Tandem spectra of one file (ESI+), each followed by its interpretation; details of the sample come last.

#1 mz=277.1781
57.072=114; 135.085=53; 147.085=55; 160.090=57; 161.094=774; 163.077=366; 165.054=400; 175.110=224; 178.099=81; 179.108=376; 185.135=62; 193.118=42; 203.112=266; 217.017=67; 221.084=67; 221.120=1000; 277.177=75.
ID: Composition C17H25O3+; not identified further. A better scan would help confirm this. Some main peaks are unassigned, so the spectrum may be mixed. RT 57 s.

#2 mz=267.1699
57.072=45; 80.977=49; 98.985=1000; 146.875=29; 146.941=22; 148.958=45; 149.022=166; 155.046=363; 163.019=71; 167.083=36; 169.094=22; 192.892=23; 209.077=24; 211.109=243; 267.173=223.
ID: [M+H]+ of C12H27O4P, probably Tributyl phosphate, CCCCOP(=O)(OCCCC)OCCCC. Likely class: Organic phosphoric acids and derivatives. RT 70 s.
Peak assignments: 267.173: precursor; 211.109: C8H20O4P+ from *OP(=O)(OCCCC)OCCCC; 155.046: C4H12O4P+; 98.985: H4O4P+
Candidates for C12H27O4P [M+H]+, with the chance of each: Tributyl phosphate, CCCCOP(=O)(OCCCC)OCCCC (0.73); Triisobutyl phosphate, CC(C)COP(=O)(OCC(C)C)OCC(C)C (0.04); something else (0.23)

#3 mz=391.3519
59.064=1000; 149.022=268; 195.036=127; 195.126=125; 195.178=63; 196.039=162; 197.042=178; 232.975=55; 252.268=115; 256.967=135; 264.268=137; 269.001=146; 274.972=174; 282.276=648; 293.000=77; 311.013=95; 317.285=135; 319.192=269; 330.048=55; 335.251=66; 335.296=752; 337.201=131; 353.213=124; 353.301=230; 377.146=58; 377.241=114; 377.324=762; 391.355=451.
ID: Ion formula probably C21H47N2O4+. This ion alone may not settle the call. Some main peaks are unassigned, so the spectrum may be mixed. RT 112 s.

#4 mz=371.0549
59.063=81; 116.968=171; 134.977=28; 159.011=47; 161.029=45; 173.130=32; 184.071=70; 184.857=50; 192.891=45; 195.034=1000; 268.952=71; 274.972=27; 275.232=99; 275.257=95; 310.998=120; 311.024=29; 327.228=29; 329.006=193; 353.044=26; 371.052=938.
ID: Reads as metal adduct ion. RT 119 s.

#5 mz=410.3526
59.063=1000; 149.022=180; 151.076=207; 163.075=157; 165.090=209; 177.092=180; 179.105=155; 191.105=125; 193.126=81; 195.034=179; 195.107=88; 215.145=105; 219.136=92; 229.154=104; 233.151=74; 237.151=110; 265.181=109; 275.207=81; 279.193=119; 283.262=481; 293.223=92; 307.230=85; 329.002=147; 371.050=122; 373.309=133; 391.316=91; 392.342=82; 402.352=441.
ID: Low-mass fragments fit 151.076 C9H11O2+. RT 120 s.

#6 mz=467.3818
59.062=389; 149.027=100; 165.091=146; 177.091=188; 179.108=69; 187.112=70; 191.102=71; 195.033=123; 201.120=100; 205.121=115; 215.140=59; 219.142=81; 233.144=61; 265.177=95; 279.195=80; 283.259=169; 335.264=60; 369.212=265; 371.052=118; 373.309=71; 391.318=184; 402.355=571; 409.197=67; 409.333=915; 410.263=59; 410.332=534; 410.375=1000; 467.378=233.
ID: Tentative formulas, best first: C27H51N2O4+ (51% of fragment height). RT 120 s.

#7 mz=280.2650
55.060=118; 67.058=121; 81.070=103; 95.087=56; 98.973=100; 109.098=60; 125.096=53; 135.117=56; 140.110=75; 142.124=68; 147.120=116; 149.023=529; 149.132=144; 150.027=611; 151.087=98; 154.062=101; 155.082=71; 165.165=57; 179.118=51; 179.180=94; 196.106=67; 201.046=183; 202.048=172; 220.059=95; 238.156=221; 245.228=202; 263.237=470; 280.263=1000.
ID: Ion formula probably C18H34NO+. A better scan would help confirm this. RT 132 s.

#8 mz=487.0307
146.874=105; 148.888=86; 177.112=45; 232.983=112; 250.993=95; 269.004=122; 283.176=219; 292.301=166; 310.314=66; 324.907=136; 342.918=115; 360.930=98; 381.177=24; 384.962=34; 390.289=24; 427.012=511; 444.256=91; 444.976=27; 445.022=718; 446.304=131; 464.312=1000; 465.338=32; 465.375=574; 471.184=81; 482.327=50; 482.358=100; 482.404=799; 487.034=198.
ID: Losses from the precursor: C2H2O to 445.022, C2H4O2 to 427.012. RT 134 s.

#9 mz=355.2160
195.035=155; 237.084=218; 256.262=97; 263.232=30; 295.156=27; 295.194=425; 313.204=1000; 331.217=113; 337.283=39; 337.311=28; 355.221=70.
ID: Losses from the precursor: C2H2O to 313.204, C2H4O2 to 295.194. RT 137 s.

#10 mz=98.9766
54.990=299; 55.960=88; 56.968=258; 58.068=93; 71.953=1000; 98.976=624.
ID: Reads as inorganic or metal-containing ion. RT 181 s.

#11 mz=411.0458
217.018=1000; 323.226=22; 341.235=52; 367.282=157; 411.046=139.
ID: Tentative formulas, best first: C10H21O13P2+ (47% of fragment height). RT 192 s.

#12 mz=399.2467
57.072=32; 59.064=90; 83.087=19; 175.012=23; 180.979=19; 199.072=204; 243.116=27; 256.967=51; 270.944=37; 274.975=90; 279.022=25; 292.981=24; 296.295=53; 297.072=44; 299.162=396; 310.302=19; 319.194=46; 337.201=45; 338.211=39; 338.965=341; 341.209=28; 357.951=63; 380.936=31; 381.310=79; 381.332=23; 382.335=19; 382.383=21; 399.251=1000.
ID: [M+H]+ of C18H39O7P: Tri(butoxyethyl)phosphate, CCCCOCCOP(=O)(OCCOCCCC)OCCOCCCC, or an isomer much like it. RT 213 s.

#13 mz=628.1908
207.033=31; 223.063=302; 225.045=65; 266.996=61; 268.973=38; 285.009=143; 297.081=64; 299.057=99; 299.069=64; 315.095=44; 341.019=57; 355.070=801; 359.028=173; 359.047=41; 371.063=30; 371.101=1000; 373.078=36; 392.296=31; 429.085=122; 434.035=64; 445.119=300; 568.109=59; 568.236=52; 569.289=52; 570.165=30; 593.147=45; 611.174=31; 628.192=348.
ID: Reads as siloxane background ion. RT 218 s.

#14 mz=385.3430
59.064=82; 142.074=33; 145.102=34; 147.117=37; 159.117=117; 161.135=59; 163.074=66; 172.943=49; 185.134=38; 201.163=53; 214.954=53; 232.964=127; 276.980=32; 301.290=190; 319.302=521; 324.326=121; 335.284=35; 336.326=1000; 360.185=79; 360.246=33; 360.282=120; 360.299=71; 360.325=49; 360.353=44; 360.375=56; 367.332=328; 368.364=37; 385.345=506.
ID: Losses from the precursor: H2O to 367.332. Low-mass fragments fit 159.117 C12H15+. RT 230 s.

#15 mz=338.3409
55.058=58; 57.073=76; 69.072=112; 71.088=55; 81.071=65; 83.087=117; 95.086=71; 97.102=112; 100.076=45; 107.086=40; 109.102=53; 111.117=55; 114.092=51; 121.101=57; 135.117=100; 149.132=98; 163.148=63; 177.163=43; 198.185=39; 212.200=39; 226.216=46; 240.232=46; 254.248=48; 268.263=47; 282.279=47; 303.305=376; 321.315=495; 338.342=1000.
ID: Tentatively the lipid FA 22:1 amide (C22H43NO, [M+H]+). RT 268 s.
Peak assignments: 338.342: precursor; 321.315: C22H41O+ loss of NH3; 303.305: C22H39+ loss of H2O + NH3; 282.279: C18H36NO+ loss of C4H8; 268.263: C17H34NO+ loss of C5H10; 254.248: C16H32NO+ loss of C6H12; 240.232: C15H30NO+ loss of C7H14; 226.216: C14H28NO+; 212.200: C13H26NO+; 198.185: C12H24NO+; 177.163: C13H21+; 163.148: C12H19+; 149.132: C11H17+; 135.117: C10H15+; 121.101: C9H13+; 114.092: C6H12NO+; 111.117: C8H15+; 109.102: C8H13+; 107.086: C8H11+; 100.076: C5H10NO+; 97.102: C7H13+

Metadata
Organism or sample type: Rattus norvegicus
Preparation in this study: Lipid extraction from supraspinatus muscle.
Sample metadata: setting: right shoulder; material: supraspinatus muscle; health: rotator cuff tear; time: 60 days after surgery
Data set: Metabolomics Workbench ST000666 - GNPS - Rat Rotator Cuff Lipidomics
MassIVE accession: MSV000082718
